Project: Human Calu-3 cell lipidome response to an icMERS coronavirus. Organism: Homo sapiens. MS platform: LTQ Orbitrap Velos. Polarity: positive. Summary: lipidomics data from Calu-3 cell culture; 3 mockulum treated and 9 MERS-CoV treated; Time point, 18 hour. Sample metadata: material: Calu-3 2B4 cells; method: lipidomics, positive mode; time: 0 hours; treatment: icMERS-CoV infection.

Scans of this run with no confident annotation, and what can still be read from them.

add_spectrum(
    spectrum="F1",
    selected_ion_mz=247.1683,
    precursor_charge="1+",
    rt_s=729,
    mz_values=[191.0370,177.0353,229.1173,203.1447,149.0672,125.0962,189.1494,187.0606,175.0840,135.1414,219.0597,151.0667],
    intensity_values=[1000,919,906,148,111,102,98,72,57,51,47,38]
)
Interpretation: The ion is C16H23O2+. This scan alone may not settle the call. Much of the strong signal is not assigned to this ion.

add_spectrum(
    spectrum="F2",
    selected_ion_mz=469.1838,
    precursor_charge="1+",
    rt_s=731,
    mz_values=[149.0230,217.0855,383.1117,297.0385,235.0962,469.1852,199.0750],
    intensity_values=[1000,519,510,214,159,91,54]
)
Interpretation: Tentative composition C26H29O8+. Confidence 0.58.
Peaks: m/z 149.0230 C8H5O3+ | m/z 199.0750 C13H11O2+ | m/z 217.0855 C13H13O3+ | m/z 235.0962 C13H15O4+ | m/z 297.0385 C16H9O6+ | m/z 383.1117 C21H19O7+ (C5H10O lost) | m/z 469.1852 precursor

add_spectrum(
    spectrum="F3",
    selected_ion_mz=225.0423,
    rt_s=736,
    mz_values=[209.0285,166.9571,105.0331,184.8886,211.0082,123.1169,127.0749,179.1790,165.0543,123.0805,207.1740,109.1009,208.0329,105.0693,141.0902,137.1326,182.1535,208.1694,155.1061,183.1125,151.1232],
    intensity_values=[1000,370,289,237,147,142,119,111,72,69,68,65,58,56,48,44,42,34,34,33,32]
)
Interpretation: By mass alone: 105.0693 C8H9+.

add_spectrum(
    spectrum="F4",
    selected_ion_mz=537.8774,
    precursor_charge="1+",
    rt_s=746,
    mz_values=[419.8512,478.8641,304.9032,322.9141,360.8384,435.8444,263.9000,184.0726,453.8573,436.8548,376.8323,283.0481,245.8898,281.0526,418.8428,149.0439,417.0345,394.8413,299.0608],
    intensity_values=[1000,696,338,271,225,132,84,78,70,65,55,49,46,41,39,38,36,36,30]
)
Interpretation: Reads as inorganic or metal-containing ion. Confidence 0.80.

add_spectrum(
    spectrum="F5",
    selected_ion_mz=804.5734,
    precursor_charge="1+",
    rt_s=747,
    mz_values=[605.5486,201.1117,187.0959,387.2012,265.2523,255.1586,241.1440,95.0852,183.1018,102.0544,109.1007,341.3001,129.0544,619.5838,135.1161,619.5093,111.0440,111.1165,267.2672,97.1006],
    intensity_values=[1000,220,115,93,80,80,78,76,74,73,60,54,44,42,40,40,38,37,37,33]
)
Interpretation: Tentative composition C43H83NO10P+. This scan alone may not settle the call. Confidence 0.79.
Peaks: m/z 95.0852 C7H11+ | m/z 102.0544 C4H8NO2+ | m/z 109.1007 C8H13+ | m/z 129.0544 C6H9O3+ | m/z 183.1018 C10H15O3+ | m/z 187.0959 C9H15O4+ | m/z 201.1117 C10H17O4+ | m/z 241.1440 C13H21O4+ | m/z 255.1586 C14H23O4+ | m/z 265.2523 C18H33O+ | m/z 605.5486 C39H73O4+

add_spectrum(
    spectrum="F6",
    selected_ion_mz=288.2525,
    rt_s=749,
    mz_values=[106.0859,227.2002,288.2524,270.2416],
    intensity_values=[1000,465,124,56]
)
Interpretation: Likely Lauryl diethanolamide, CCCCCCCCCCCC(=O)N(CCO)CCO or a close isomer (C16H33NO3, [M+H]+). Confidence 0.83.
Structure candidates for C16H33NO3 [M+H]+, most likely first: Lauryl diethanolamide, CCCCCCCCCCCC(=O)N(CCO)CCO (43%) | none of these (57%)
Peaks: m/z 106.0859 C4H12NO2+ | m/z 227.2002 C14H27O2+ (C2H7NO lost) | m/z 270.2416 C16H32NO2+ (H2O lost) | m/z 288.2524 precursor

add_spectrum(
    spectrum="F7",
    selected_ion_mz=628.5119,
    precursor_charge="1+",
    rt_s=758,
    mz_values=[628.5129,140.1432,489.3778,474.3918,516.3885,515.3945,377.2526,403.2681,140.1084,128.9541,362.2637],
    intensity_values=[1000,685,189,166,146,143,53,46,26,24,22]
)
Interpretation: Candidate ion formulas, none certain: C36H70NO7+, score 0.80. Under C36H70NO7+: assigned ions: 516.3885 C28H54NO7+, 515.3945 C29H55O7+, 489.3778 C27H53O7+, 403.2681 C21H39O7+, 377.2526 C19H37O7+, 140.1432 C9H18N+.

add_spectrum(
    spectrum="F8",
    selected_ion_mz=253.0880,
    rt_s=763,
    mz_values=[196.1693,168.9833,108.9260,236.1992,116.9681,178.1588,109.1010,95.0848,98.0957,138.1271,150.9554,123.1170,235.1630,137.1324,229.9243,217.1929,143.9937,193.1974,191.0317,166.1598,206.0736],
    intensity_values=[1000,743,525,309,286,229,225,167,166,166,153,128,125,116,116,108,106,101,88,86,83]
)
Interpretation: By mass alone: 123.1170 C9H15+, 109.1010 C8H13+, 95.0848 C7H11+.

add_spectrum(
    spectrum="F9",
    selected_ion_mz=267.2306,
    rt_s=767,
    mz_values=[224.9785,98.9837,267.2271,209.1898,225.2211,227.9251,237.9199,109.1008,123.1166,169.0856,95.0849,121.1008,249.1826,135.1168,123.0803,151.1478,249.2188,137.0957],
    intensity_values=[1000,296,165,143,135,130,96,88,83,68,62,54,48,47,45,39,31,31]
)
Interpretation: Likely formula C17H30O2 ([M+H]+, ion C17H31O2+). Much of the strong signal is not assigned to this ion.

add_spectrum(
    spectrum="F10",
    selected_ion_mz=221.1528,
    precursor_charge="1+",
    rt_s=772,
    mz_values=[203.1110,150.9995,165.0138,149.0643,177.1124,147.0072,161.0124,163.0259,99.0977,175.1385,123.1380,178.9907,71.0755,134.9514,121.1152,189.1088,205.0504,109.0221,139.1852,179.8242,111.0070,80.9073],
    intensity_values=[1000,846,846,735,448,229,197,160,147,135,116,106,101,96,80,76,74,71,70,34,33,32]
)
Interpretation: The ion is C14H21O2+. This scan alone may not settle the call. Much of the strong signal is not assigned to this ion.

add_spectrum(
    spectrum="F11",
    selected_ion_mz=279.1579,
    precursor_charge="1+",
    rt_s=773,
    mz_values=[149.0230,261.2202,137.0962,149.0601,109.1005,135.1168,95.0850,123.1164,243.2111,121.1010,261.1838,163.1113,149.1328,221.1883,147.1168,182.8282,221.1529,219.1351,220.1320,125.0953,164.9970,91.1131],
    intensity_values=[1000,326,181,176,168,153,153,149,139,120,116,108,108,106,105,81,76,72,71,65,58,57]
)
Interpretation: Likely formula C16H22O4 ([M+H]+, ion C16H23O4+). Likely class: Benzene and substituted derivatives. Confidence 0.82.
Structure candidates for C16H22O4 [M+H]+, most likely first: Dibutyl phthalate, CCCCOC(=O)c1ccccc1C(=O)OCCCC (9%) | Diisobutyl phthalate, CC(C)COC(=O)c1ccccc1C(=O)OCC(C)C (3%) | none of these (88%)
Peaks: m/z 95.0850 C7H11+ | m/z 109.1005 C8H13+ | m/z 121.1010 C9H13+ | m/z 123.1164 C9H15+ | m/z 125.0953 C8H13O+ | m/z 135.1168 C10H15+ | m/z 137.0962 C9H13O+ | m/z 147.1168 C11H15+ | m/z 149.0230 C8H5O3+ | m/z 149.0601 C9H9O2+ | m/z 149.1328 C11H17+ | m/z 163.1113 C11H15O+ | m/z 221.1529 C14H21O2+ (C2H2O2 lost)

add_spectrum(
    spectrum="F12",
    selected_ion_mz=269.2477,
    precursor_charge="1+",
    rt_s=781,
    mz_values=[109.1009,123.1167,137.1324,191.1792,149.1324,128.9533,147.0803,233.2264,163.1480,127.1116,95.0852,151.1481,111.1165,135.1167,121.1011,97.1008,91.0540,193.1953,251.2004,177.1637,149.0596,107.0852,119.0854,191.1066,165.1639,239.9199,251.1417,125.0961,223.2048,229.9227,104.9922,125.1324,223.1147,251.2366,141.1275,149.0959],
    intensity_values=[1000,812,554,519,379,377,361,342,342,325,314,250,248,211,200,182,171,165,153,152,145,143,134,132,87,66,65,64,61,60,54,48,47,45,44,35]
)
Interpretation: Likely formula C17H32O2 ([M+H]+, ion C17H33O2+). Confidence 0.85.
Peaks: m/z 91.0540 C7H7+ | m/z 95.0852 C7H11+ | m/z 97.1008 C7H13+ | m/z 107.0852 C8H11+ | m/z 109.1009 C8H13+ | m/z 111.1165 C8H15+ | m/z 119.0854 C9H11+ | m/z 121.1011 C9H13+ | m/z 123.1167 C9H15+ | m/z 125.0961 C8H13O+ | m/z 125.1324 C9H17+ | m/z 127.1116 C8H15O+ | m/z 135.1167 C10H15+ | m/z 137.1324 C10H17+ | m/z 141.1275 C9H17O+ | m/z 151.1481 C11H19+ | m/z 165.1639 C12H21+ | m/z 191.1792 C14H23+ (C3H10O2 lost) | m/z 193.1953 C14H25+ (C3H8O2 lost) | m/z 223.2048 C15H27O+ (C2H6O lost) | m/z 233.2264 C17H29+ (2 H2O lost) | m/z 251.2366 C17H31O+ (H2O lost)

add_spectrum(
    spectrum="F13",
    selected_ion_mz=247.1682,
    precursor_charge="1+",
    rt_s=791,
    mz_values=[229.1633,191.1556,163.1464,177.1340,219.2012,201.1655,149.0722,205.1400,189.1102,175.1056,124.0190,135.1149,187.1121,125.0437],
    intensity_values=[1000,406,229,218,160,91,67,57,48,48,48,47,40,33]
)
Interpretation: The ion is C16H23O2+. This scan alone may not settle the call. Much of the strong signal is not assigned to this ion.

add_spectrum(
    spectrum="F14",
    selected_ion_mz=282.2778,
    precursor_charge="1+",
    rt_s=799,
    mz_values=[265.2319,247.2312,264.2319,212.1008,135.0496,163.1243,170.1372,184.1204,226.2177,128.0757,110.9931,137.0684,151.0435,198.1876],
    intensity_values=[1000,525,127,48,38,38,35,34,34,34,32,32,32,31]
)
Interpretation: Tentative composition C18H36NO+. Much of the strong signal is not assigned to this ion.

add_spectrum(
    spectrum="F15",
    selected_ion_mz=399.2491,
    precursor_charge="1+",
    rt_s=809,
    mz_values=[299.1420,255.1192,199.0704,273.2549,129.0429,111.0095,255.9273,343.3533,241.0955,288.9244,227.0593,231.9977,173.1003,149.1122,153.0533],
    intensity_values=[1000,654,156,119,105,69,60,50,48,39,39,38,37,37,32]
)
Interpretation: The ion is C18H40O7P+. This scan alone may not settle the call. Much of the strong signal is not assigned to this ion.

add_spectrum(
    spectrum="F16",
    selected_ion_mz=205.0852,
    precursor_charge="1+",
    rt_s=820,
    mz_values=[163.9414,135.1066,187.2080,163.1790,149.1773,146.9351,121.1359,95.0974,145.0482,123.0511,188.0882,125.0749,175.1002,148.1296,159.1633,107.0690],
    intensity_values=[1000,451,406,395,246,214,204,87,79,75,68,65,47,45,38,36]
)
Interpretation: The ion is C12H13O3+. This scan alone may not settle the call. Much of the strong signal is not assigned to this ion.
